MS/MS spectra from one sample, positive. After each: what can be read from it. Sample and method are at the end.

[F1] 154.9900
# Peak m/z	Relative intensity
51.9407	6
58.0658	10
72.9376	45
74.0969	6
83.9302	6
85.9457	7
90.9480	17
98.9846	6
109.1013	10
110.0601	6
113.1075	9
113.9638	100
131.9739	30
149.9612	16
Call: Reads as inorganic or metal-containing ion. Elutes at 3.0 min.

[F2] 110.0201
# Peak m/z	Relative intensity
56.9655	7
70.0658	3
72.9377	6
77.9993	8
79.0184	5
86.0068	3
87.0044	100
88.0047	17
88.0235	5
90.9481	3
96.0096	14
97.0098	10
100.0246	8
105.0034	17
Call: Likely magnesium adduct ion: MgC2H4N3O+. Elutes at 3.0 min.

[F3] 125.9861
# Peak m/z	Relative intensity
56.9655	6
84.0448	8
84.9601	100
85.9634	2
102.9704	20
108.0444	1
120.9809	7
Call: Likely calcium adduct ion: CaC3H4NO2+. Elutes at 2.9 min.

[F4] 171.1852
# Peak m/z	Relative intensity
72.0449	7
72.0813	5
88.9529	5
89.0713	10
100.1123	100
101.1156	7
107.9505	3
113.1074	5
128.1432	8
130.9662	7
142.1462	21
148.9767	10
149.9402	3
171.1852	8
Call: Ion C10H23N2+, likely [M+H]+ of C10H22N2; structure open. Elutes at 3.1 min.
Ranked candidates for C10H22N2 [M+H]+: N,N,N',N'-tetraethylethene-1,2-diamine, CCN(C=CN(CC)CC)CC 17% | other 83%
Peaks: m/z 72.0813 C4H10N+ | m/z 100.1123 C6H14N+ | m/z 113.1074 C6H13N2+ | m/z 128.1432 C8H18N+ | m/z 171.1852 C10H23N2+ precursor

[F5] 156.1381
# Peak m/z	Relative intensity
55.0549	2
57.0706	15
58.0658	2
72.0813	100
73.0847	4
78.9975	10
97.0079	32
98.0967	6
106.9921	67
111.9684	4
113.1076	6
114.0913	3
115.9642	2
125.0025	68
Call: Ion C9H18NO+, likely [M+H]+ of C9H17NO; structure open. Much of the strong signal is not assigned to this ion. Elutes at 3.2 min.

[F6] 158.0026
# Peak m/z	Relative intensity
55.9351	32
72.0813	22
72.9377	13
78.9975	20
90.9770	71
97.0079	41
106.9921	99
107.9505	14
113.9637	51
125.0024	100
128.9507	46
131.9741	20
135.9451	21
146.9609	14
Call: No formula scored well. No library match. Elutes at 3.1 min.

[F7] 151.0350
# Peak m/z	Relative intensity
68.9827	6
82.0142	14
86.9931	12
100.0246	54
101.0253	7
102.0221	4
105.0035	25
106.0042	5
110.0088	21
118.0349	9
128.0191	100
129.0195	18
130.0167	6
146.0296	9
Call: Likely magnesium adduct ion: MgC5H7N2O2+. Elutes at 3.0 min.

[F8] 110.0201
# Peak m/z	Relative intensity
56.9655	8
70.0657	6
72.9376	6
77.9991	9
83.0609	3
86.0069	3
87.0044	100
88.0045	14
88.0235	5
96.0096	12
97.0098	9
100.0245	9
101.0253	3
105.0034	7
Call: Likely magnesium adduct ion: MgC2H4N3O+. A better scan would help confirm this. Elutes at 3.3 min.

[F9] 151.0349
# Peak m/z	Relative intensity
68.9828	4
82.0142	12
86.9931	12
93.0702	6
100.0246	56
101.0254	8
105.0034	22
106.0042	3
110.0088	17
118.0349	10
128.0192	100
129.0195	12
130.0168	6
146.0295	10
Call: Likely magnesium adduct ion: MgC5H7N2O2+. Elutes at 3.4 min.

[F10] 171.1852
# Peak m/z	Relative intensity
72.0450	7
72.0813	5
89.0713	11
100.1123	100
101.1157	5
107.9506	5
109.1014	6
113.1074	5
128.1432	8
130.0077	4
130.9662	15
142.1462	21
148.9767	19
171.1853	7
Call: Ion C10H23N2+, likely [M+H]+ of C10H22N2; structure open. Elutes at 2.7 min.
Ranked candidates for C10H22N2 [M+H]+: N,N,N',N'-tetraethylethene-1,2-diamine, CCN(C=CN(CC)CC)CC 17% | other 83%
Peaks: m/z 72.0813 C4H10N+ | m/z 100.1123 C6H14N+ | m/z 113.1074 C6H13N2+ | m/z 128.1432 C8H18N+ | m/z 171.1853 C10H23N2+ precursor

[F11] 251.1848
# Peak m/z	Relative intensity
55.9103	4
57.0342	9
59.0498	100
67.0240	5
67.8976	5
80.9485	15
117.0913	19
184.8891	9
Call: Tentatively Tetrapropylene glycol, CC(O)COC(C)COC(C)COC(C)CO (C12H26O5, [M+H]+). Class: Organooxygen compounds. Elutes at 2.7 min.
Ranked candidates for C12H26O5 [M+H]+: Tetrapropylene glycol, CC(O)COC(C)COC(C)COC(C)CO 50% | CC(O)COC(C)COCC(C)OCC(C)O 5% | 1-[2-[2-(2-hydroxypropoxy)propoxy]propoxy]propan-2-ol, CC(O)COCC(C)OCC(C)OCC(C)O 5% | CC(O)COCC(C)OC(C)COCC(C)O 5% | other 35%
Peaks: m/z 57.0342 C3H5O+ | m/z 59.0498 C3H7O+ | m/z 117.0913 C6H13O2+

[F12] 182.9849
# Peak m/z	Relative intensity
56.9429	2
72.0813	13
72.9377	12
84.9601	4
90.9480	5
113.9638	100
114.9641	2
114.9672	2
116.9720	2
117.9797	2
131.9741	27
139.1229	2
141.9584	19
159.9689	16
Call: Reads as inorganic or metal-containing ion. Elutes at 3.2 min.

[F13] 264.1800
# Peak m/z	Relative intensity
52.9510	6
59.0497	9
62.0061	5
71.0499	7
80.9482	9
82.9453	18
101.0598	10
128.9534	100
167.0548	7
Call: Low-mass fragments fit 101.0598 C5H9O2+, 59.0497 C3H7O+. No formula scored well. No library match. Elutes at 2.7 min.

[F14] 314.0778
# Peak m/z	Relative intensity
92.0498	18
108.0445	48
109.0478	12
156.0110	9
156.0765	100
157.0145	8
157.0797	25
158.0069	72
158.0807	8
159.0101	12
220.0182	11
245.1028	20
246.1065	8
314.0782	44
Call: Low-mass fragments fit 156.0765 C6H10N3O2+, 108.0445 C6H6NO+, 92.0498 C6H6N+. No formula scored well. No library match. Elutes at 3.4 min.

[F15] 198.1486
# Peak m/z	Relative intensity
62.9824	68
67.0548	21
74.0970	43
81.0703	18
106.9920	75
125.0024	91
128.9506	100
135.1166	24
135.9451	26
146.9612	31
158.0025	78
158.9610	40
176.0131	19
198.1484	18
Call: Tentative composition C11H20NO2+. A better scan would help confirm this. Much of the strong signal is not assigned to this ion. Elutes at 3.2 min.

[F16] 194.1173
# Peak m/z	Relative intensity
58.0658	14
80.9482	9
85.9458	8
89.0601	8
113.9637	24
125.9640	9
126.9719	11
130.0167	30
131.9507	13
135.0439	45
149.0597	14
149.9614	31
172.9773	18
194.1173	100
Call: Composition C11H16NO2+; not identified further. A better scan would help confirm this. Elutes at 3.3 min.

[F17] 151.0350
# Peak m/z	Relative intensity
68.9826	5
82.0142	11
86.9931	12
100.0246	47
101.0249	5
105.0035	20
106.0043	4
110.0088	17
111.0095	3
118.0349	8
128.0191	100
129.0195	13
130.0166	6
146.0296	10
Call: Likely magnesium adduct ion: MgC5H7N2O2+. Elutes at 2.7 min.

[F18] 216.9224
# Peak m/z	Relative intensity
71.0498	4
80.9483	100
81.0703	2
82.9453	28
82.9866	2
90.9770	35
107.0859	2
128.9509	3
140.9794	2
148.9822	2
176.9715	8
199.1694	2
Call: Likely salt cluster ion: C2O2ClF3Na3+. Elutes at 3.0 min.

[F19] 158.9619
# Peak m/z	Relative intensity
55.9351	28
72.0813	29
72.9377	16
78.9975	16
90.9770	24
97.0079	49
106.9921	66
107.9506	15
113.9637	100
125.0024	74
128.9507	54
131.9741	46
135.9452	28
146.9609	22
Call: Reads as inorganic or metal-containing ion. Elutes at 3.3 min.

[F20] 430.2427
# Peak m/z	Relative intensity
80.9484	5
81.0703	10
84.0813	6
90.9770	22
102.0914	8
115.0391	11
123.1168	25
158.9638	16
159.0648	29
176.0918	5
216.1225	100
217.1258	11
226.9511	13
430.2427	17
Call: [M+H]+ of C21H35NO8, probably COC(=O)CCC(=O)OCCN1C(C)(C)CC(OC(=O)CCC(=O)OC)CC1(C)C. Elutes at 2.9 min.
Ranked candidates for C21H35NO8 [M+H]+: COC(=O)CCC(=O)OCCN1C(C)(C)CC(OC(=O)CCC(=O)OC)CC1(C)C 76% | other 24%
Peaks: m/z 81.0703 C6H9+ | m/z 84.0813 C5H10N+ tetrahydropyridinium (piperidine type) | m/z 102.0914 C5H12NO+ | m/z 115.0391 C5H7O3+ | m/z 123.1168 C9H15+ | m/z 159.0648 C7H11O4+ | m/z 176.0918 C7H14NO4+ | m/z 216.1225 C10H18NO4+ | m/z 430.2427 C21H36NO8+ precursor

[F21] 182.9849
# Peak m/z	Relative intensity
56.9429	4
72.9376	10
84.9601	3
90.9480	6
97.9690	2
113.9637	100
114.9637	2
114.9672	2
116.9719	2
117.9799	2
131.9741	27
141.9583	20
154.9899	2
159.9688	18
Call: Reads as inorganic or metal-containing ion. Elutes at 2.7 min.

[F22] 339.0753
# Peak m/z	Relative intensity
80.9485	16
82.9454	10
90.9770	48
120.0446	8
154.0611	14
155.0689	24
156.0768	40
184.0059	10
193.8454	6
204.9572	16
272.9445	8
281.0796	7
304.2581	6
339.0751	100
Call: Low-mass fragments fit 156.0768 C6H10N3O2+, 154.0611 C6H8N3O2+. No formula scored well. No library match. Elutes at 3.3 min.

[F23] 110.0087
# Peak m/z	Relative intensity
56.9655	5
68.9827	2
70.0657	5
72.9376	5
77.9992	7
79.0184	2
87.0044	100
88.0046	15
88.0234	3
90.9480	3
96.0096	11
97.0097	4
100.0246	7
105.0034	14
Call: Likely magnesium adduct ion: MgC3H4NO2+. Elutes at 3.1 min.

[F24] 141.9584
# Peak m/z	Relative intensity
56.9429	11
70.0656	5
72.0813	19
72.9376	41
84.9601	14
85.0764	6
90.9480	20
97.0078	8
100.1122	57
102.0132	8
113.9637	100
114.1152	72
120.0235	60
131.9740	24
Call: Reads as inorganic or metal-containing ion. Elutes at 2.9 min.

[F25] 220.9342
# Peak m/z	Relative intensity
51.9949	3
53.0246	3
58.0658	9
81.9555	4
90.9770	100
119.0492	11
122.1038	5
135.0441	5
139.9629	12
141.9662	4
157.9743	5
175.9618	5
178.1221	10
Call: Reads as inorganic or metal-containing ion. A better scan would help confirm this. Elutes at 3.0 min.

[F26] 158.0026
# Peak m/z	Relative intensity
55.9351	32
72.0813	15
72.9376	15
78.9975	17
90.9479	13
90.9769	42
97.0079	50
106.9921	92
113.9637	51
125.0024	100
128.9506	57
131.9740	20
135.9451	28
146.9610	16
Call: No formula scored well. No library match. Elutes at 2.8 min.

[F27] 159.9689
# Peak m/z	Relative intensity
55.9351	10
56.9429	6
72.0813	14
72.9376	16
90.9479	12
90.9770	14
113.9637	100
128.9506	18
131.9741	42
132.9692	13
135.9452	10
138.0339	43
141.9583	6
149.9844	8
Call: Reads as inorganic or metal-containing ion. Elutes at 3.1 min.

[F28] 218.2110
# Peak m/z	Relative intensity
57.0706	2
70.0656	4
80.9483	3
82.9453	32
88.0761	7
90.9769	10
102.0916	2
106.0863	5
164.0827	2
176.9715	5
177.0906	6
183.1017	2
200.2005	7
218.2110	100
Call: Composition C12H28NO2+; not identified further. Elutes at 3.1 min.

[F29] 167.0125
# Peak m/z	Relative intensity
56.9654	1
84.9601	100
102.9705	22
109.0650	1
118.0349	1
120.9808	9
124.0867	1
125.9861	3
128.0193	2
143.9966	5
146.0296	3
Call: Reads as inorganic or metal-containing ion. Elutes at 2.6 min.

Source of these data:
Organism or sample type: Homo sapiens
Mass spectrometer: Q Exactive
Study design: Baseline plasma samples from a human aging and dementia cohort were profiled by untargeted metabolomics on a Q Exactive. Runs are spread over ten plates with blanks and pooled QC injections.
Sample metadata: material: blood plasma
Study: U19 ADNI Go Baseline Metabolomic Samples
